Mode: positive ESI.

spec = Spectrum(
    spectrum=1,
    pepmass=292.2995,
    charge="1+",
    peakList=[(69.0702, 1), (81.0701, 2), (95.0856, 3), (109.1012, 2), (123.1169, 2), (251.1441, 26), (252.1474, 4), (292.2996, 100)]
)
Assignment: Ion formula probably C20H38N+. A better scan would help confirm this. RT 3.7 min.

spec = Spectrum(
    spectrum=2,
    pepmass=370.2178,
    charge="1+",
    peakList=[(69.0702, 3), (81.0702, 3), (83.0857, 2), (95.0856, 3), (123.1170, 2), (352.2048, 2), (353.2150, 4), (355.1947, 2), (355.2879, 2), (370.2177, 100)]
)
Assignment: Formula candidates: C26H28NO+, score 0.83. Top candidate: [M+H]+ of C26H27NO. Under C26H28NO+: fragments: 352.2048 C26H26N+, 123.1170 C9H15+, 95.0856 C7H11+, 83.0857 C6H11+, 81.0702 C6H9+, 69.0702 C5H9+. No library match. RT 3.7 min.

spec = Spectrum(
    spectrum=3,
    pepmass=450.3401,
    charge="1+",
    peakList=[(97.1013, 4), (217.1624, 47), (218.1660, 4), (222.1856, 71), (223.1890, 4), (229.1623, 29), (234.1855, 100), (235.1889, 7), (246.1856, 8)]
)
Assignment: Ion formula probably C24H52NO2S2+. This ion alone may not settle the call. (p = 0.66). RT 3.7 min.
Peak formulas, by exact mass: m/z 97.1013 C7H13+; m/z 217.1624 C12H25OS+; m/z 222.1856 C14H24NO+; m/z 229.1623 C13H25OS+

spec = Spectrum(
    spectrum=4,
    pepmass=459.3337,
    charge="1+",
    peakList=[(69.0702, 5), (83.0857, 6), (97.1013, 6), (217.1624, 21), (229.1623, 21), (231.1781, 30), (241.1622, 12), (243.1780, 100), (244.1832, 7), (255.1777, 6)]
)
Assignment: Ion formula probably C26H43N4O3+. A better scan would help confirm this. Much of the strong signal is not assigned to this ion. RT 3.8 min.

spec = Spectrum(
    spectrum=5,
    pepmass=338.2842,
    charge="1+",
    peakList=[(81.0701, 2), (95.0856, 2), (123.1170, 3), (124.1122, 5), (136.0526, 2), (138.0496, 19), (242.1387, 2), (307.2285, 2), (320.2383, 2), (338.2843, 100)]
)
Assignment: By mass alone: 124.1122 C8H14N+, 123.1170 C9H15+, 95.0856 C7H11+, 81.0701 C6H9+. Formula: undetermined. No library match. RT 3.7 min.

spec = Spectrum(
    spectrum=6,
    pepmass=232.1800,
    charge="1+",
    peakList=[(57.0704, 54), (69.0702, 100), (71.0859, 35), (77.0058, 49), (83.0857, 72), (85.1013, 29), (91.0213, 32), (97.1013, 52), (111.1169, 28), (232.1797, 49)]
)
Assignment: Ion formula probably C13H27OS+. The selected precursor is its M+1 isotope peak. (p = 0.73). RT 3.8 min.

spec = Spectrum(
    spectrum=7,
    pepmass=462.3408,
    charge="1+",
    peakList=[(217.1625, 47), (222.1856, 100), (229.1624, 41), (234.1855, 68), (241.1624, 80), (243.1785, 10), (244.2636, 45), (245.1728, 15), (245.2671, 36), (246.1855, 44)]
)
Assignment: Ion formula probably C28H48NO2S+. (p = 0.51). RT 3.7 min.
Peak formulas, by exact mass: m/z 217.1625 C12H25OS+; m/z 222.1856 C14H24NO+; m/z 229.1624 C13H25OS+; m/z 234.1855 C15H24NO+; m/z 241.1624 C14H25OS+; m/z 243.1785 C14H27OS+; m/z 244.2636 C15H34NO+; m/z 246.1855 C16H24NO+

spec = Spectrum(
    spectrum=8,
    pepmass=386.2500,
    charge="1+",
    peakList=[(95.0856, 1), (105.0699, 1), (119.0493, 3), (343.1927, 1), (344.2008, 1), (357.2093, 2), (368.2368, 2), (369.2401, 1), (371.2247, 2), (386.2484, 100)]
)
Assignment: Formula candidates: C27H32NO+, score 0.70. Top candidate: [M+H]+ of C27H31NO. Under C27H32NO+: assigned ions: 368.2368 C27H30N+, 344.2008 C24H26NO+, 119.0493 C8H7O+, 105.0699 C8H9+, 95.0856 C7H11+. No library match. RT 3.7 min.

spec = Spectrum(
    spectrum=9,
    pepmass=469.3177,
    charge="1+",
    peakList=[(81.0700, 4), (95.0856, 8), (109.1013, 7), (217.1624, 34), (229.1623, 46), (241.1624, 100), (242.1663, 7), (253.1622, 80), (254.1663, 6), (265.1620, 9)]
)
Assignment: By mass alone: 109.1013 C8H13+, 95.0856 C7H11+. Formula: undetermined. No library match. RT 3.7 min.

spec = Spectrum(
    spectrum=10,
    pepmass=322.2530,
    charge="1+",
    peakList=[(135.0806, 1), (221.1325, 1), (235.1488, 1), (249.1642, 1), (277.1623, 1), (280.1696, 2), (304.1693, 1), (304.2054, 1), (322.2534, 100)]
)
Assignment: Ion formula probably C23H32N+. A better scan would help confirm this. RT 3.7 min.

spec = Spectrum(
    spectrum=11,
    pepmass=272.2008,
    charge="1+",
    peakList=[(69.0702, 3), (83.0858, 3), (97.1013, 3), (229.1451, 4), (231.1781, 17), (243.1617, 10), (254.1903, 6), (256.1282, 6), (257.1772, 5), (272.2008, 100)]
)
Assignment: Ion formula probably C18H26NO+. (p = 0.84). RT 3.8 min.
Peak formulas, by exact mass: m/z 69.0702 C5H9+; m/z 83.0858 C6H11+ loss of C12H15NO; m/z 97.1013 C7H13+ loss of C11H13NO; m/z 229.1451 C15H19NO+•; m/z 243.1617 C16H21NO+•; m/z 254.1903 C18H24N+ loss of H2O; m/z 257.1772 C17H23NO+•; m/z 272.2008 C18H26NO+ (precursor)

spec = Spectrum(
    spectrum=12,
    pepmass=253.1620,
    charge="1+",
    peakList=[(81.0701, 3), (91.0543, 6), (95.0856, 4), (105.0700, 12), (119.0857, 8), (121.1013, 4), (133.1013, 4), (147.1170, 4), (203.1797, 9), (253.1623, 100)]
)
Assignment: Ion formula probably C15H25OS+. (p = 0.58). RT 3.8 min.
Peak formulas, by exact mass: m/z 81.0701 C6H9+ loss of C9H16OS; m/z 91.0543 C7H7+ loss of C8H18OS; m/z 95.0856 C7H11+ loss of C8H14OS; m/z 105.0700 C8H9+ loss of C7H16OS; m/z 119.0857 C9H11+ loss of C6H14OS; m/z 121.1013 C9H13+ loss of C6H12OS; m/z 133.1013 C10H13+ loss of C5H12OS; m/z 147.1170 C11H15+ loss of C4H10OS; m/z 203.1797 C15H23+ loss of H2OS; m/z 253.1623 C15H25OS+ (precursor)

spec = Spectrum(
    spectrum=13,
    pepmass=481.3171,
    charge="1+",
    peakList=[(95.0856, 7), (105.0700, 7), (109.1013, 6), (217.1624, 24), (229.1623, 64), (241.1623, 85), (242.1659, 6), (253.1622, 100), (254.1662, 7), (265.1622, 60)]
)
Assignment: The ion at 241.1623 would be the monomer if this is a proton-bound dimer. By mass alone: 109.1013 C8H13+, 105.0700 C8H9+, 95.0856 C7H11+. Formula: undetermined. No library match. RT 3.7 min.

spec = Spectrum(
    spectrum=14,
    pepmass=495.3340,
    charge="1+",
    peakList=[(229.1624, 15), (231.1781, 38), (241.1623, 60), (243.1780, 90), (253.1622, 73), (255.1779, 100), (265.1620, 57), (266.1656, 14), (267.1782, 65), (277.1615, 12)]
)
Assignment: Formula: undetermined. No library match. RT 3.8 min.

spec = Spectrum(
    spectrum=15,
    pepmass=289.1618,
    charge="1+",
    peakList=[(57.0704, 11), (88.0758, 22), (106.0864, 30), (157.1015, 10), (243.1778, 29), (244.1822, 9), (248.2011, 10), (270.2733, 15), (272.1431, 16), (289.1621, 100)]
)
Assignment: By mass alone: 157.1015 C12H13+, 106.0864 C4H12NO2+, 88.0758 C4H10NO+, 57.0704 C4H9+. Formula: undetermined. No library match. RT 3.8 min.

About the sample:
Source given for the study: environmental samples
MS platform: Q Exactive
Preparation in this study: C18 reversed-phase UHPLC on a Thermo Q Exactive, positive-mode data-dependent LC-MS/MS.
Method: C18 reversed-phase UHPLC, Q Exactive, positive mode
Project: EMP 500 Metabolomics
Repository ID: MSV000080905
